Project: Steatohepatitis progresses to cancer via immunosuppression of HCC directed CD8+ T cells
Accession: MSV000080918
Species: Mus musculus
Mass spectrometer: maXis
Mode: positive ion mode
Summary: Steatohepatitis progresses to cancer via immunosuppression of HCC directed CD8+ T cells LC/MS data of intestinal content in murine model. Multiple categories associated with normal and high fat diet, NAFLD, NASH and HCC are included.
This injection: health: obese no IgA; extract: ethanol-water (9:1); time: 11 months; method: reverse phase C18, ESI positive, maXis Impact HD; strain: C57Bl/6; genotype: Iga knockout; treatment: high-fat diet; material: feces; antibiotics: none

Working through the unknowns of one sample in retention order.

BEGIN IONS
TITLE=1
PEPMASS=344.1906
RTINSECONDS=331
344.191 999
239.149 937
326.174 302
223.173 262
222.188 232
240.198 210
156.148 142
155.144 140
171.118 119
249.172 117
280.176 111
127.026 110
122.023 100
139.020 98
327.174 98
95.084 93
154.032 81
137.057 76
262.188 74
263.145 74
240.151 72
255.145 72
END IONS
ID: Best ion formula, uncertain: C17H30NO4S+. This scan alone may not settle the call.

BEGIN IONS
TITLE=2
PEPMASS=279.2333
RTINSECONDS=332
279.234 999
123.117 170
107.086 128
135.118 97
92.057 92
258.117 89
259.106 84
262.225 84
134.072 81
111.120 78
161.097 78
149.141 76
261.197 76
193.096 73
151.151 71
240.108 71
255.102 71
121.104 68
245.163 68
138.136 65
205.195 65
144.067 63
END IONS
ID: Composition C18H31O2+; not identified further.

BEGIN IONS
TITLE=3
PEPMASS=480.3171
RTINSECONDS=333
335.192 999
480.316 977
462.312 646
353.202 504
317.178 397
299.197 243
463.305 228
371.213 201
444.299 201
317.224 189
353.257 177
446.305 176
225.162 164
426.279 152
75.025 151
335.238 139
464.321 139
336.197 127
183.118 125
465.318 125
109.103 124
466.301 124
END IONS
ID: Best ion formula, uncertain: C27H46NO4S+. This scan alone may not settle the call.
Fragment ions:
  75.025: C3H7S+
  183.118: C14H15+
  225.162: C17H21+
  317.178: C16H29O4S+ loss of C11H17N
  335.192: C19H29NO2S+•
  353.202: C19H31NO3S+•
  353.257: C20H35NO4+•
  371.213: C19H33NO4S+•
  426.279: C24H42O4S+•
  466.301: C26H44NO4S+ loss of CH2
  480.316: precursor
Chance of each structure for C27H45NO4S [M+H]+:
  CSCCNC(=O)CCC(C)C1CCC2C3C(=O)CC4CC(O)CCC4(C)C3CC(O)C12C 10%
  other 90%

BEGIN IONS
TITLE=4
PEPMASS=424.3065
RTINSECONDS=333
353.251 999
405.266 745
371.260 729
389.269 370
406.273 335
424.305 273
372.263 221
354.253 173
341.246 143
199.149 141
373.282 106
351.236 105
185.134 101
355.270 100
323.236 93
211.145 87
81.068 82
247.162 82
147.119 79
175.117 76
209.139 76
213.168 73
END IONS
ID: Likely formula C24H38O5 ([M+NH4]+, ion C24H42NO5+).

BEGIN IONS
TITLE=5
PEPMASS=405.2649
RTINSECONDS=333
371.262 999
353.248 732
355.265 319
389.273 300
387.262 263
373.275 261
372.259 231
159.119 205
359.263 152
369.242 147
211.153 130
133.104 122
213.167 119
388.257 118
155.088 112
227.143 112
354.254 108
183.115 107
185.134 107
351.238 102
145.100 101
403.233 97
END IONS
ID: Composition C24H37O5+; not identified further. This scan alone may not settle the call.

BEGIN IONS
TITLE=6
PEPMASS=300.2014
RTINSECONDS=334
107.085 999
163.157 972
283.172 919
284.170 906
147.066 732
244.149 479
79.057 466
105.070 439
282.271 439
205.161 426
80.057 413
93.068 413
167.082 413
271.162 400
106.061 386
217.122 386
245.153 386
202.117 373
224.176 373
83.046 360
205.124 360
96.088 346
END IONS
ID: Best ion formula, uncertain: C16H30NO2S+. This scan alone may not settle the call.

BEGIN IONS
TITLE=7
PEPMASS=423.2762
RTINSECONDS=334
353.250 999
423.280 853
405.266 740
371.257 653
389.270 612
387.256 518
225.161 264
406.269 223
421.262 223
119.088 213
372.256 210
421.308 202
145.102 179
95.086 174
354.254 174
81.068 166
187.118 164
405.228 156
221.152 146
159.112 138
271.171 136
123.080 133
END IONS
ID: Low-mass fragments fit 145.102 C11H13+, 95.086 C7H11+. Candidate ion formulas, none certain: C25H35N4O2+ (score 0.25, explains 75%).

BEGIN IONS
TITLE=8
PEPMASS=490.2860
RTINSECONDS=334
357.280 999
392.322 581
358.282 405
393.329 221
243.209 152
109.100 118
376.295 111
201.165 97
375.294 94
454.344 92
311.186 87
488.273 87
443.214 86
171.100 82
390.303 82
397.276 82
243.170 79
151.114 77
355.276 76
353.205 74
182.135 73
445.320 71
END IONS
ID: Composition C24H44NO7S+; not identified further.

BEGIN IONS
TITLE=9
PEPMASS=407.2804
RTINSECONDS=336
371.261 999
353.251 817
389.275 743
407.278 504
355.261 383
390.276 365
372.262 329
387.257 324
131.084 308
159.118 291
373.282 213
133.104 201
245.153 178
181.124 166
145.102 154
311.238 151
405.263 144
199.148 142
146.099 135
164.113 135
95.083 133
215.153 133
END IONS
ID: Likely formula C24H38O5 ([M+H]+, ion C24H39O5+).

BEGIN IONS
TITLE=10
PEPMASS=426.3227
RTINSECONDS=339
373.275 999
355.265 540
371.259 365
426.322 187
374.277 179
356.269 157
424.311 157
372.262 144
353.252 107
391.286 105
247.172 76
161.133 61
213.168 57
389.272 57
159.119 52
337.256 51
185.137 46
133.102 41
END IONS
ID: Likely formula C24H40O5 ([M+NH4]+, ion C24H44NO5+). Class: Steroids and steroid derivatives. This scan alone may not settle the call.
Fragment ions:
  133.102: C10H13+
  161.133: C12H17+
  355.265: C24H35O2+ loss of H9NO3
  373.275: C24H37O3+ loss of 2 H2O + NH3
  391.286: C24H39O4+ loss of H2O + NH3
  426.322: precursor
Chance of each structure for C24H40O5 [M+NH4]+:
  cholic acid, CC(CCC(=O)O)C1CCC2C3C(O)CC4CC(O)CCC4(C)C3CC(O)C12C 9%
  3alpha,11beta,12beta-Trihydroxy-5beta-cholan-24-oic Acid, CC(CCC(=O)O)C1CCC2C3CCC4CC(O)CCC4(C)C3C(O)C(O)C12C 8%
  1,3,12-Trihydroxycholan-24-oic acid, CC(CCC(=O)O)C1CCC2C3CCC4CC(O)CC(O)C4(C)C3CC(O)C12C 7%
  Muricholic acid, CC(CCC(=O)O)C1CCC2C3C(O)C(O)C4CC(O)CCC4(C)C3CCC12C 7%
  3a,4b,12a-Trihydroxy-5b-cholanoic acid, CC(CCC(=O)O)C1CCC2C3CCC4C(O)C(O)CCC4(C)C3CC(O)C12C 7%
  other 62%

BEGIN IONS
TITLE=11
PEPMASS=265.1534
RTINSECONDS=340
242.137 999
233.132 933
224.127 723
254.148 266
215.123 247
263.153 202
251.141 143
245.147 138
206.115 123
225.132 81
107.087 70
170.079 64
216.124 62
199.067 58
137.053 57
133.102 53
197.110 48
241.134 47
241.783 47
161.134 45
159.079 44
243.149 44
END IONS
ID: Precursor loses HF to 245.147. Low-mass fragments fit 107.087 C8H11+.

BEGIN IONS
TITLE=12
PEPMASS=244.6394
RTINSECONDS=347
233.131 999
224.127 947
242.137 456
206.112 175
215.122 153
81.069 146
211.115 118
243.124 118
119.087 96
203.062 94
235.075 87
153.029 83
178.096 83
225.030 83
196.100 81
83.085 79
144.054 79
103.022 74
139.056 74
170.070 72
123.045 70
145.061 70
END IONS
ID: Unknown.

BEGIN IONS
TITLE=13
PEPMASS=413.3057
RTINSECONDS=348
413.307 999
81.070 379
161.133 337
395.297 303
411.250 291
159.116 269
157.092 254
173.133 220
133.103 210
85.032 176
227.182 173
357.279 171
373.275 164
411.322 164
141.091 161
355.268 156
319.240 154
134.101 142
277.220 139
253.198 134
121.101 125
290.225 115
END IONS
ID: Best ion formula, uncertain: C27H41O3+.

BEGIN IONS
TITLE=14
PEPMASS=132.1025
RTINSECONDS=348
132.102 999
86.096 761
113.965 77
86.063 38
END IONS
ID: [M+H]+ of C6H13NO2; a weak lead is Leucine, CC(C)CC(N)C(=O)O or something close to it.
Fragment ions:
  86.096: C5H12N+ loss of CH2O2
  132.102: precursor
Chance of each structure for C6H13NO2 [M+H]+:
  Leucine, CC(C)CC(N)C(=O)O 61%
  Isoleucine, CCC(C)C(N)C(=O)O 7%
  other 32%

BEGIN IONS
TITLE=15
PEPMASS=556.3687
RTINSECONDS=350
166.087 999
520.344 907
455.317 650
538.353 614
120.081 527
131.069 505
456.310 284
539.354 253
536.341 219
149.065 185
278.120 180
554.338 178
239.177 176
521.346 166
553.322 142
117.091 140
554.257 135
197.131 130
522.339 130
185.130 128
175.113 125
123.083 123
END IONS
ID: Likely formula C33H49NO6 ([M+H]+, ion C33H50NO6+). This scan alone may not settle the call.
Fragment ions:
  117.091: C6H13O2+
  120.081: C8H10N+
  166.087: C9H12NO2+
  175.113: C12H15O+
  197.131: C15H17+
  455.317: C29H43O4+ loss of C4H7NO2
  456.310: C28H42NO4+ loss of C5H8O2
  520.344: C33H46NO4+ loss of 2 H2O
  538.353: C33H48NO5+ loss of H2O
Chance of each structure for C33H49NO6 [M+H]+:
  Phe-CA, CC(CCC(=O)NC(Cc1ccccc1)C(=O)O)C1CCC2C3C(O)CC4CC(O)CCC4(C)C3CC(O)C12C 7%
  COC(=O)C(NC(=O)CCC(C)C1CCC2C3C(O)CC4CC(O)CCC4(C)C3CC(O)C12C)c1ccccc1 4%
  other 89%

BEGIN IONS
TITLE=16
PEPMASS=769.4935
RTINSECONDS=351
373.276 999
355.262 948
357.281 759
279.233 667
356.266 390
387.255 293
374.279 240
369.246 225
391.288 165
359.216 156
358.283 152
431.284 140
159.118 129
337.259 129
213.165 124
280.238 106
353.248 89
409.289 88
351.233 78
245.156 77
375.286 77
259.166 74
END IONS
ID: Low-mass fragments fit 159.118 C12H15+.

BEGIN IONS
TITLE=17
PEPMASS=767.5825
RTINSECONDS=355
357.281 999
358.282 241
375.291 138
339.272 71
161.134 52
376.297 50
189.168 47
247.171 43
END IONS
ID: [M+H]+ of C48H78O7; a weak lead is CC(CCC(=O)OC1CCC2(C)C(CCC3C2CC(O)C2(C)C(C(C)CCC(=O)O)CCC32)C1)C1CCC2C3CCC4CC(O)CCC4(C)C3CC(O)C12C or something close to it. Class: Steroids and steroid derivatives.
Fragment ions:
  247.171: C16H23O2+
  357.281: C24H37O2+
  375.291: C24H39O3+
Chance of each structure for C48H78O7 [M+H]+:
  CC(CCC(=O)OC1CCC2(C)C(C1)CC(O)C1C2CCC2(C)C(C(C)CCC(=O)O)CCC12)C1CCC2C3C(O)CC4CC(O)CCC4(C)C3CCC12C 12%
  CC(CCC(=O)OC1CCC2(C)C(CCC3C2CC(O)C2(C)C(C(C)CCC(=O)O)CCC32)C1)C1CCC2C3CCC4CC(O)CCC4(C)C3CC(O)C12C 8%
  CC(CCC(=O)O)C1CCC2C3C(O)CC4CC(OC(=O)CCC(C)C5CCC6C7CCC8CC(O)CCC8(C)C7CC(O)C56C)CCC4(C)C3CCC12C 3%
  CC(CCC(=O)OC1CCC2(C)C(C1)CC(O)C1C2CCC2(C)C(C(C)CCC(=O)O)CCC12)C1CCC2C3CC(O)C4CC(O)CCC4(C)C3CCC12C 3%
  CC(CCC(=O)OC1CC2CC(O)CCC2(C)C2CCC3(C)C(C(C)CCC(=O)O)CCC3C12)C1CCC2C3C(O)CC4CC(O)CCC4(C)C3CCC12C 3%
  other 71%

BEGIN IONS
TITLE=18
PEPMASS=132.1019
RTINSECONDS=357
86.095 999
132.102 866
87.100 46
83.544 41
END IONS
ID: Best ion formula, uncertain: C6H14NO2+. This scan alone may not settle the call.

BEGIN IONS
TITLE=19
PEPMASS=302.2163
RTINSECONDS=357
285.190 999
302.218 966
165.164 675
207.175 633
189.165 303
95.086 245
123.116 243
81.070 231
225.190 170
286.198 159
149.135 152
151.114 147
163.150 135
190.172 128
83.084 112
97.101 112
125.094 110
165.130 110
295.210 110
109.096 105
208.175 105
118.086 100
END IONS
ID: Precursor loses NH3 to 285.190. Candidate ion formulas, none certain: C16H32NO2S+ (score 0.57, explains 62%). The first would be C16H31NO2S as [M+H]+. If C16H32NO2S+: fragment formulas: 285.190 C16H29O2S+, 207.175 C14H23O+, 189.165 C14H21+, 165.164 C12H21+, 123.116 C9H15+, 118.086 C5H12NO2+, 97.101 C7H13+, 95.086 C7H11+, 81.070 C6H9+.

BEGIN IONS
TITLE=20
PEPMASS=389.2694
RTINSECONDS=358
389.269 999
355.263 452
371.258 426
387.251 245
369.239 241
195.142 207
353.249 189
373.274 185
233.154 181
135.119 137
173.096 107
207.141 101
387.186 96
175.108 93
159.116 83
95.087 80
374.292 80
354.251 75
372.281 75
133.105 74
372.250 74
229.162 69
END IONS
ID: Composition C24H37O4+; not identified further.

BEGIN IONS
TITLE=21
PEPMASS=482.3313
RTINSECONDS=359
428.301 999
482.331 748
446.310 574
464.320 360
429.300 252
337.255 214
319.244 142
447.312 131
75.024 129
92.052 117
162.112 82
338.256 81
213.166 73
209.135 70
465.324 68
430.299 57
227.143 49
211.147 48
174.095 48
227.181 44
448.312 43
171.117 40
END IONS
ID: [M+H]+ of C27H47NO4S; a weak lead is CSCCNC(=O)CCC(C)C1CCC2C3C(O)CC4CC(O)CCC4(C)C3CC(O)C12C or something close to it.
Fragment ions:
  92.052: C3H10NS+
  162.112: C7H16NO3+
  171.117: C13H15+
  174.095: C8H16NOS+
  209.135: C13H21S+
  211.147: C16H19+
  213.166: C13H25S+
  227.143: C16H19O+
  227.181: C17H23+
  428.301: C27H42NOS+ loss of 3 H2O
  429.300: C24H45O4S+ loss of C3H3N
  430.299: C23H44NO4S+ loss of C4H4
  446.310: C27H44NO2S+ loss of 2 H2O
  464.320: C27H46NO3S+ loss of H2O
  482.331: precursor
Chance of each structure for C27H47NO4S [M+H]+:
  CSCCNC(=O)CCC(C)C1CCC2C3C(O)CC4CC(O)CCC4(C)C3CC(O)C12C 41%
  CSCCNC(=O)CCC(C)C1CCC2C3C(O)C(O)C4CC(O)CCC4(C)C3CCC12C 12%
  other 47%

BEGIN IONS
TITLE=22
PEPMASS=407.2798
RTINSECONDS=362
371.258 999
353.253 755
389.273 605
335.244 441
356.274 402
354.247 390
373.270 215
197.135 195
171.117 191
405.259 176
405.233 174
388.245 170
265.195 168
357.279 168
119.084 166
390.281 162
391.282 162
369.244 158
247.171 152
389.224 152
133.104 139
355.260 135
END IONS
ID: Composition C24H39O5+; not identified further.
